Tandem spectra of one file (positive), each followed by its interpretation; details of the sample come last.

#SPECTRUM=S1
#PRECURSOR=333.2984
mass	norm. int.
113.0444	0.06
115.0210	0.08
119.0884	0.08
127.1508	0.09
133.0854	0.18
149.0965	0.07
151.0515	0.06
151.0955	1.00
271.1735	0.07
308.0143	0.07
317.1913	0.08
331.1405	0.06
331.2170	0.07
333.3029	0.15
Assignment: Tentative composition C19H41O4+. Elutes at 6.5 min.
Peak formulas, by exact mass: 333.3029: precursor; 151.0955: C6H15O4+ (C13H26 lost)
Possible structures for C19H40O4 [M+H]+ (probability): 2-[2-(2-tridecoxyethoxy)ethoxy]ethanol, CCCCCCCCCCCCCOCCOCCOCCO 48%; other 52%

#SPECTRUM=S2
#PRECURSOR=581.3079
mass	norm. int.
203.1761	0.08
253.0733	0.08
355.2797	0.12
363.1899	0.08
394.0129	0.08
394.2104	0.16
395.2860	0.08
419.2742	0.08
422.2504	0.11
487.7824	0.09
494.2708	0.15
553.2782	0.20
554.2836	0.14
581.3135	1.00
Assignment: Tentative composition C35H41N4O4+. A better scan would help confirm this. Elutes at 7.2 min.
Peak formulas, by exact mass: 581.3135: precursor; 553.2782: C33H37N4O4+ (C2H4 lost); 494.2708: C33H36NO3+ (C2H5N3O lost); 422.2504: C30H32NO+ (C5H9N3O3 lost); 419.2742: C32H35+ (C3H6N4O4 lost); 394.2104: C23H28N3O3+ (C12H13NO lost); 203.1761: C10H23N2O2+

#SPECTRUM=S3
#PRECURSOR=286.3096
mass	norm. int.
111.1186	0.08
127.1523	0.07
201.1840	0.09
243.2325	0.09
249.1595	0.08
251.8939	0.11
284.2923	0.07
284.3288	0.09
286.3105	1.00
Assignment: Tentative composition C18H40NO+. A better scan would help confirm this. Elutes at 7.4 min.

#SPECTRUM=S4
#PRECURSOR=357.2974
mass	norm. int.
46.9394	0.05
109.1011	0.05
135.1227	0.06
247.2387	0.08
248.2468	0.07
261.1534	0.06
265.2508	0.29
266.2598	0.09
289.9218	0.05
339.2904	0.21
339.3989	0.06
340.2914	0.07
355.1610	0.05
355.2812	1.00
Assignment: Tentative composition C21H41O4+. A better scan would help confirm this. Elutes at 8.1 min.

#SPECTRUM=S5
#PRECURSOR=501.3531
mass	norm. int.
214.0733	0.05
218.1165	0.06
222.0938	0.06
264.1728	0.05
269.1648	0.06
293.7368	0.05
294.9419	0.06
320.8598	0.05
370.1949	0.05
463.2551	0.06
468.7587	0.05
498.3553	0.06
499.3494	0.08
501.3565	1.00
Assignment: Tentative composition C26H49N2O7+. Another ion of the same compound would help confirm this. Elutes at 8.2 min.

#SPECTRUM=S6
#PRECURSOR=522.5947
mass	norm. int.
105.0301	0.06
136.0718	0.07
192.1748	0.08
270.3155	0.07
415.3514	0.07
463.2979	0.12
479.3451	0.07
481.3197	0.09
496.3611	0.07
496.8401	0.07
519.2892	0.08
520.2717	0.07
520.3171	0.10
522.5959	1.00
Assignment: Tentative composition C36H76N+. A better scan would help confirm this. Elutes at 8.5 min.

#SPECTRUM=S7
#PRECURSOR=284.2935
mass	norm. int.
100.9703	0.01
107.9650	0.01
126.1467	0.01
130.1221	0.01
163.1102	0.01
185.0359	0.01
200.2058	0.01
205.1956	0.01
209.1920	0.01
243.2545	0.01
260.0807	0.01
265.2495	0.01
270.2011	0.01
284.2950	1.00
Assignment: Tentative composition C18H38NO+. A better scan would help confirm this. Elutes at 8.8 min.

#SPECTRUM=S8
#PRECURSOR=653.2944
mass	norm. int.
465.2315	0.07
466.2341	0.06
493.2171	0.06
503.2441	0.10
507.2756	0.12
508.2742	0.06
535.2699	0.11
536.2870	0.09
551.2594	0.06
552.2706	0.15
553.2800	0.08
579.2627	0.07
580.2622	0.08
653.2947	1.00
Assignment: Likely formula C37H40N4O7 ([M+H]+, ion C37H41N4O7+). A better scan would help confirm this. Elutes at 9.5 min.
Peak formulas, by exact mass: 653.2947: precursor; 580.2622: C36H38NO6+ (CH3N3O lost); 579.2627: C34H35N4O5+ (C3H6O2 lost); 553.2800: C33H37N4O4+ (C4H4O3 lost); 536.2870: C34H38N3O3+ (C3H3NO4 lost)

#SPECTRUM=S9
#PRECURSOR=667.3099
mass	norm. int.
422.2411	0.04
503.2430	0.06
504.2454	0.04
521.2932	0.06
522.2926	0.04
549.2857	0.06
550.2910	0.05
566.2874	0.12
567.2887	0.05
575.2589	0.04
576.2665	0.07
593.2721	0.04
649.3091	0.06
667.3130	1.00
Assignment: Likely formula C38H42N4O7 ([M+H]+, ion C38H43N4O7+). Elutes at 9.8 min.
Peak formulas, by exact mass: 667.3130: precursor; 649.3091: C38H41N4O6+ (H2O lost); 593.2721: C35H37N4O5+ (C3H6O2 lost); 576.2665: C32H38N3O7+ (C6H5N lost); 422.2411: C25H32N3O3+
Possible structures for C38H42N4O7 [M+H]+ (probability): C=Cc1c(C)c2cc3nc(c4c5nc(cc6[nH]c(cc1[nH]2)c(C)c6CC)C(C)=C5C(=O)OC4(O)C(=O)OCC)C(CCC(=O)OCC)C3C 44%; COC(=O)CCC1=C(C)C2=NC1=CC1=NC(=Cc3[nH]c(c(=C(C)O)c3C)=CC3=NC(=C2)C(CCC(=O)OC)=C3C)C(C)=C1CCC(=O)OC 6%; CCOC(=O)CC(O)=c1c(C)c2[nH]c1=CC1=NC(=CC3=NC(=CC4=NC(=C2)C(C)=C4CCC(=O)OC)C(CCC(=O)OC)=C3C)C(C)=C1C 4%; other 46%

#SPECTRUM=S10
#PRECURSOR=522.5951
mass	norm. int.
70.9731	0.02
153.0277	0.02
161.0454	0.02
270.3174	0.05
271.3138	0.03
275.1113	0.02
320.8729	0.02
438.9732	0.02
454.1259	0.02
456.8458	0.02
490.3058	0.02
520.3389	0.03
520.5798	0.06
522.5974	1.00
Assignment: Tentative composition C36H76N+. A better scan would help confirm this. Elutes at 10.3 min.

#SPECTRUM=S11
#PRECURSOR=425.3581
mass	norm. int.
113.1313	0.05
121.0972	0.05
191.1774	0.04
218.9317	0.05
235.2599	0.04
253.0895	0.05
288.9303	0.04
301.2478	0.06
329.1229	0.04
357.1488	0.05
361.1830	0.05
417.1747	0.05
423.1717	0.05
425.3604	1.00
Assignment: Tentative composition C24H50NaO4+. Another ion of the same compound would help confirm this. Elutes at 10.4 min.

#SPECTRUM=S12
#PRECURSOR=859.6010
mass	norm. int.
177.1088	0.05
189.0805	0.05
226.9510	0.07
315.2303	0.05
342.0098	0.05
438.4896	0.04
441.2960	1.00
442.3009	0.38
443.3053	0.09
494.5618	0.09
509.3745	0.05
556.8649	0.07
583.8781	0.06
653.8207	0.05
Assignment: Composition C52H84NaO8+; not identified further. A better scan would help confirm this. Elutes at 10.5 min.
Peak formulas, by exact mass: 509.3745: C35H50NaO+

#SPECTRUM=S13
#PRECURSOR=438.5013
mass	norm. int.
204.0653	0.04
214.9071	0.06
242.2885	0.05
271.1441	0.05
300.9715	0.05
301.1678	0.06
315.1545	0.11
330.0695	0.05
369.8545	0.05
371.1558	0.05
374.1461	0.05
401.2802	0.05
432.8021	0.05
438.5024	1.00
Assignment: Tentative composition C30H64N+. A better scan would help confirm this. Elutes at 10.6 min.

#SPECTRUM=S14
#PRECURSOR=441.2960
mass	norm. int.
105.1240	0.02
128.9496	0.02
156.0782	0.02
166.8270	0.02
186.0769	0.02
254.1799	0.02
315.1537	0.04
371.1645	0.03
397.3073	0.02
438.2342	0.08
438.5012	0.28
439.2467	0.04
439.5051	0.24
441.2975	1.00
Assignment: Tentative composition C26H42NaO4+. A better scan would help confirm this. Elutes at 10.6 min.

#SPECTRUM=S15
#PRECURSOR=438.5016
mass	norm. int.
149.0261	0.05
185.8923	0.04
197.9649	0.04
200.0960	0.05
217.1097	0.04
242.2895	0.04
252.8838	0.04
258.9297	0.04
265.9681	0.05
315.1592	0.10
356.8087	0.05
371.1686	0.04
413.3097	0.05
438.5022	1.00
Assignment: Tentative composition C30H64N+. A better scan would help confirm this. Elutes at 10.6 min.

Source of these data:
Sample origin: Cyanobacteria
Acquired on: maXis
Preparation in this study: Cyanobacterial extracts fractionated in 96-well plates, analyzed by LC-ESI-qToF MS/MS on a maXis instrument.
Method: LC-ESI-qToF MS/MS, maXis
Project: Cyanobacteria
Accession: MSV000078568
